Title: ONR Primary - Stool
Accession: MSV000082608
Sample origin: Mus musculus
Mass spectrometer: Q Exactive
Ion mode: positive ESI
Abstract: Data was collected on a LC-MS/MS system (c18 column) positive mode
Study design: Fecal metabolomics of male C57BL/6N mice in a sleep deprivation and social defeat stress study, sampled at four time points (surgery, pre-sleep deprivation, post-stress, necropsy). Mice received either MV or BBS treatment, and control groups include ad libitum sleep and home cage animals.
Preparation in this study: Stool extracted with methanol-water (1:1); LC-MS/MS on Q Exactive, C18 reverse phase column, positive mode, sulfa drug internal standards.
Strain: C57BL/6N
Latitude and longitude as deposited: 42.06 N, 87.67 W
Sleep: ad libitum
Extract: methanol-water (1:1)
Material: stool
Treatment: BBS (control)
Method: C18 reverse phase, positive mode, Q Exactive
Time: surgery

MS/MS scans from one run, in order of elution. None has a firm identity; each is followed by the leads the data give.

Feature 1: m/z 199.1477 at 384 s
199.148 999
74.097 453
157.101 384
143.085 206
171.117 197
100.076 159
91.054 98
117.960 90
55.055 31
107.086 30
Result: Best ion formula, uncertain: C15H19+. Estimated probability 0.64.
Assigned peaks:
- 55.055 C4H7+
- 91.054 C7H7+
- 107.086 C8H11+ (loss of C7H8)
- 143.085 C11H11+ (loss of C4H8)
- 157.101 C12H13+ (loss of C3H6)
- 171.117 C13H15+ (loss of C2H4)
- 199.148 C15H19+ (precursor)

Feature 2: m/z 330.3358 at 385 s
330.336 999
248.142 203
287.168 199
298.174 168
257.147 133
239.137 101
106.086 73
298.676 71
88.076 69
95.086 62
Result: Best ion formula, uncertain: C20H44NO2+.

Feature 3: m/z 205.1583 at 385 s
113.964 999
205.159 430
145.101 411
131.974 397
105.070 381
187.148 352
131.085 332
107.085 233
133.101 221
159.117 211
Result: The ion is C14H21O+. Estimated probability 0.99.
Assigned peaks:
- 105.070 C8H9+
- 107.085 C8H11+ (loss of C6H10O)
- 131.085 C10H11+ (loss of C4H10O)
- 133.101 C10H13+ (loss of C4H8O)
- 145.101 C11H13+ (loss of C3H8O)
- 159.117 C12H15+ (loss of C2H6O)
- 187.148 C14H19+ (loss of H2O)
- 205.159 C14H21O+ (precursor)
Ranked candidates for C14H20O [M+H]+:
- 2-Benzylidene-1-heptanol, CCCCCC(=Cc1ccccc1)CO, p=0.12
- none of these, p=0.88

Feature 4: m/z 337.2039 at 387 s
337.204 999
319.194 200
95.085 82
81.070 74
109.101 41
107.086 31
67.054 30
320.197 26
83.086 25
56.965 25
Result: Losses from the precursor: H2O to 319.194. Small ions: 109.101 C8H13+, 107.086 C8H11+, 95.085 C7H11+, 83.086 C6H11+, 81.070 C6H9+, 67.054 C5H7+. Formula candidates: C19H30ClN2O+, score 0.47. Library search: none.

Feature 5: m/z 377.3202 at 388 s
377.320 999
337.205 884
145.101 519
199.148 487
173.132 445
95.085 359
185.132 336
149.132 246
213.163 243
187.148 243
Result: Best ion formula, uncertain: C28H41+. This scan alone may not settle the call. Estimated probability 0.67.
Assigned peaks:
- 95.085 C7H11+
- 145.101 C11H13+
- 149.132 C11H17+
- 173.132 C13H17+
- 185.132 C14H17+
- 187.148 C14H19+
- 199.148 C15H19+
- 213.163 C16H21+
- 377.320 C28H41+ (precursor)

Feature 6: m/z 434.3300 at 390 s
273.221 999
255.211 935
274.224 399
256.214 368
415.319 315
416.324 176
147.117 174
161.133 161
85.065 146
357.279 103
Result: Small ions: 161.133 C12H17+, 147.117 C11H15+, 85.065 C5H9O+. No formula scored well. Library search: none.

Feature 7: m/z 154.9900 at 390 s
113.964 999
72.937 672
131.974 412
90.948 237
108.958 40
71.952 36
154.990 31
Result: Likely inorganic or metal-containing ion. Estimated probability 0.80.

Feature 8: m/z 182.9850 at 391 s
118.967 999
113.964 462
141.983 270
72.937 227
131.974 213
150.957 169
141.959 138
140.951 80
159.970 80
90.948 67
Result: Likely inorganic or metal-containing ion. Estimated probability 0.80.

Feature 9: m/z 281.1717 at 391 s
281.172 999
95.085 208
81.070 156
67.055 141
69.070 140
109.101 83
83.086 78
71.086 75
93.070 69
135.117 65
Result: Likely formula C14H26O4 ([M+Na]+, ion C14H26NaO4+). Estimated probability 0.72.
Assigned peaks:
- 67.055 C5H7+
- 69.070 C5H9+
- 71.086 C5H11+
- 81.070 C6H9+
- 83.086 C6H11+
- 93.070 C7H9+
- 95.085 C7H11+
- 109.101 C8H13+
- 135.117 C10H15+
- 281.172 C14H26NaO4+ (precursor)

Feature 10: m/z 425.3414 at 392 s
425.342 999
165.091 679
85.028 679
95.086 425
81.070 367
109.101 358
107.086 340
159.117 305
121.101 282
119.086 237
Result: [M+H]+ of C29H44O2; a weak lead is alpha-Tocotrienol, CC(C)=CCCC(C)=CCCC(C)=CCCC1(C)CCc2c(C)c(O)c(C)c(C)c2O1 or something close to it. Likely class: Prenol lipids. Estimated probability 0.52.
Assigned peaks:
- 81.070 C6H9+
- 85.028 C4H5O2+
- 95.086 C7H11+
- 107.086 C8H11+
- 109.101 C8H13+
- 119.086 C9H11+
- 121.101 C9H13+
- 159.117 C12H15+
- 165.091 C10H13O2+
- 425.342 C29H45O2+ (precursor)
Ranked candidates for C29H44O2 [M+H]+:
- alpha-Tocotrienol, CC(C)=CCCC(C)=CCCC(C)=CCCC1(C)CCc2c(C)c(O)c(C)c(C)c2O1, p=0.42
- C=C(CCC=C(C)CCC=C(C)CCC=C(C)C)CCc1c(C)c(O)c(C)c(C)c1O, p=0.06
- C=CC(=C(C)CCC=C(C)CCCC(C)C)C1(C)CCc2c(C)c(O)c(C)c(C)c2O1, p=0.04
- none of these, p=0.48

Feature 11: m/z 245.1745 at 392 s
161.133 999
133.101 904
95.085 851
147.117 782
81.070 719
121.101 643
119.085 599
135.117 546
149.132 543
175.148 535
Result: Likely formula C13H24O4 ([M+H]+, ion C13H25O4+). Estimated probability 0.74.
Assigned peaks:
- 81.070 C6H9+
- 95.085 C7H11+
- 119.085 C9H11+
- 121.101 C9H13+
- 133.101 C10H13+
- 135.117 C10H15+
- 147.117 C11H15+ (loss of C2H10O4)
- 149.132 C11H17+ (loss of C2H8O4)
- 161.133 C12H17+ (loss of CH8O4)

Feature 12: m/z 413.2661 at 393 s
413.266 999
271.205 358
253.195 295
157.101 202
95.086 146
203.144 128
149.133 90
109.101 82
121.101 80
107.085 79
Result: Best ion formula, uncertain: C24H38NaO4+. Estimated probability 0.68.
Assigned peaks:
- 95.086 C7H11+
- 107.085 C8H11+
- 109.101 C8H13+
- 121.101 C9H13+
- 149.133 C11H17+
- 157.101 C12H13+
- 253.195 C19H25+
- 271.205 C19H27O+
- 413.266 C24H38NaO4+ (precursor)

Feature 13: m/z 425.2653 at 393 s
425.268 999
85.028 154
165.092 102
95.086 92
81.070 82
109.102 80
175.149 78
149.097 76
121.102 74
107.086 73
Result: Likely formula C25H38O4 ([M+Na]+, ion C25H38NaO4+). Another ion of the same compound would help confirm this. Estimated probability 0.84.
Assigned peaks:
- 81.070 C6H9+
- 85.028 C4H5O2+
- 95.086 C7H11+
- 107.086 C8H11+
- 109.102 C8H13+
- 121.102 C9H13+
- 149.097 C10H13O+
- 165.092 C10H13O2+
- 425.268 C25H38NaO4+ (precursor)

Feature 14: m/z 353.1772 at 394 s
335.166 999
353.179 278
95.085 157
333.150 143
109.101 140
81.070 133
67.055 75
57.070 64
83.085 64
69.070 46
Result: Best ion formula, uncertain: C20H22FN4O+. This scan alone may not settle the call. Estimated probability 0.76.
Assigned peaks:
- 57.070 C4H9+
- 67.055 C5H7+
- 69.070 C5H9+
- 81.070 C6H9+
- 83.085 C6H11+
- 95.085 C7H11+
- 109.101 C8H13+
- 335.166 C20H20FN4+ (loss of H2O)
- 353.179 C20H22FN4O+ (precursor)

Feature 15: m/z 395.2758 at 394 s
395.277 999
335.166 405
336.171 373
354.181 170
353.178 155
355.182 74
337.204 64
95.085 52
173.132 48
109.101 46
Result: Small ions: 173.132 C13H17+, 109.101 C8H13+, 95.085 C7H11+. No formula scored well. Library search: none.

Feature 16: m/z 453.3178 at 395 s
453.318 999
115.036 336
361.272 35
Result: Likely formula C24H46O6 ([M+Na]+, ion C24H46NaO6+). Estimated probability 0.99.
Assigned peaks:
- 115.036 C3H8NaO3+
- 361.272 C21H38NaO3+ (loss of C3H8O3)
- 453.318 C24H46NaO6+ (precursor)

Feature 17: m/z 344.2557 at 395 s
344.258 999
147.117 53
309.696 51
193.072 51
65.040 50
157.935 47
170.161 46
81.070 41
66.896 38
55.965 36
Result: The ion is C20H35NNaO2+. Another ion of the same compound would help confirm this.

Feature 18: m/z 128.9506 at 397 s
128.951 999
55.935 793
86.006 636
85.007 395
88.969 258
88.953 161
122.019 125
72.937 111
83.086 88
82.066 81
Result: Likely inorganic or metal-containing ion. Estimated probability 0.80.

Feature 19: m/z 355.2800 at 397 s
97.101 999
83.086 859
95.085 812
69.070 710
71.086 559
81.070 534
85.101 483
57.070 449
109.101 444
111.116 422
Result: Small ions: 111.116 C8H15+, 109.101 C8H13+, 97.101 C7H13+, 95.085 C7H11+, 85.101 C6H13+, 83.086 C6H11+, 81.070 C6H9+, 71.086 C5H11+, 69.070 C5H9+, 57.070 C4H9+. No formula scored well. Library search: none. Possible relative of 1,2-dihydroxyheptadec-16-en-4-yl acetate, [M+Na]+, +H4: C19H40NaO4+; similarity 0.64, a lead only.

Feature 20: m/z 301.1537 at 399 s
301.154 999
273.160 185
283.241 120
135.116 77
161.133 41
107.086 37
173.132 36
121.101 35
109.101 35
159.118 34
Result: Best ion formula, uncertain: C17H21N2O3+. This scan alone may not settle the call. Estimated probability 0.73.
Assigned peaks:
- 107.086 C8H11+
- 109.101 C8H13+
- 121.101 C9H13+
- 135.116 C10H15+
- 161.133 C12H17+
- 173.132 C13H17+
- 273.160 C16H21N2O2+ (loss of CO)
- 301.154 C17H21N2O3+ (precursor)

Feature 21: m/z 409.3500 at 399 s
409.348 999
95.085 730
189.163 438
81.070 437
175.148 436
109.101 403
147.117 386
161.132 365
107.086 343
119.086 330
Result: Small ions: 161.132 C12H17+, 147.117 C11H15+, 119.086 C9H11+, 109.101 C8H13+, 107.086 C8H11+, 95.085 C7H11+, 81.070 C6H9+. Formula candidates: C26H49OS+, score 0.40. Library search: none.

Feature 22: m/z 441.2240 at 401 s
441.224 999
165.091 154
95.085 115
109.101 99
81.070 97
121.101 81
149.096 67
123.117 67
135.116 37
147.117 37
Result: Best ion formula, uncertain: C24H34NaO6+. Estimated probability 0.53.
Assigned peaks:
- 81.070 C6H9+
- 95.085 C7H11+
- 109.101 C8H13+
- 121.101 C9H13+
- 123.117 C9H15+
- 135.116 C10H15+
- 147.117 C11H15+
- 149.096 C10H13O+
- 165.091 C10H13O2+
- 441.224 C24H34NaO6+ (precursor)

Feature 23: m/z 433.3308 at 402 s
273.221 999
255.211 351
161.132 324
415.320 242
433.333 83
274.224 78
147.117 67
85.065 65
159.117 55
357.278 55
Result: [M+H]+ of C27H44O4; a weak lead is Barbourgenin, CC1C2C(CC3C4CCC5CC(O)CCC5(C)C4CCC32C)OC12CCC(CO)CO2 or something close to it. Estimated probability 0.50.
Assigned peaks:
- 85.065 C5H9O+
- 147.117 C11H15+
- 159.117 C12H15+
- 161.132 C12H17+
- 255.211 C19H27+
- 273.221 C19H29O+
- 357.278 C24H37O2+ (loss of C3H8O2)
- 415.320 C27H43O3+ (loss of H2O)
- 433.333 C27H45O4+ (precursor)

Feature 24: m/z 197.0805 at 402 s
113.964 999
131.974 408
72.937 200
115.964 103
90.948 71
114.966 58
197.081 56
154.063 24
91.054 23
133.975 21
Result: Best ion formula, uncertain: C10H13O4+. This scan alone may not settle the call. Much of the strong signal is not assigned to this ion.

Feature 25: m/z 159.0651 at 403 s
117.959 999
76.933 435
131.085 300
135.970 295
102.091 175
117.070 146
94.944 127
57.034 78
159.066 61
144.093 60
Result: Likely inorganic or metal-containing ion. This scan alone may not settle the call. Estimated probability 0.78.

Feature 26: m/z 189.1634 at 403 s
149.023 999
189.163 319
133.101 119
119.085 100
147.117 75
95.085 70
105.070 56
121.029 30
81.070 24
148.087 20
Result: Best ion formula, uncertain: C14H21+. Much of the strong signal is not assigned to this ion.

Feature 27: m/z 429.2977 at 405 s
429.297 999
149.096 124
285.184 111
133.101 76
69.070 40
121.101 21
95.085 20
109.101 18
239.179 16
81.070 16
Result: Small ions: 149.096 C10H13O+, 133.101 C10H13+, 121.101 C9H13+, 109.101 C8H13+, 95.085 C7H11+, 81.070 C6H9+, 69.070 C5H9+. Formula candidates: C27H41O4+, score 0.35. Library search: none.

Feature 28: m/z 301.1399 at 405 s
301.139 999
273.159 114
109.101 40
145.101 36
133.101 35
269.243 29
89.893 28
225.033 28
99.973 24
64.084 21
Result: The ion is C16H22NaO4+. This scan alone may not settle the call.

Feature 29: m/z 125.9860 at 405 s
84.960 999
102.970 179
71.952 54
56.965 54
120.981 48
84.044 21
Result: Likely calcium adduct ion: CaC3H4NO2+. Estimated probability 0.65.

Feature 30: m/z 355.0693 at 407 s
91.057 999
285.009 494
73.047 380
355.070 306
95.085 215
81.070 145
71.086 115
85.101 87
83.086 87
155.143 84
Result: Likely siloxane background ion. Estimated probability 0.95.
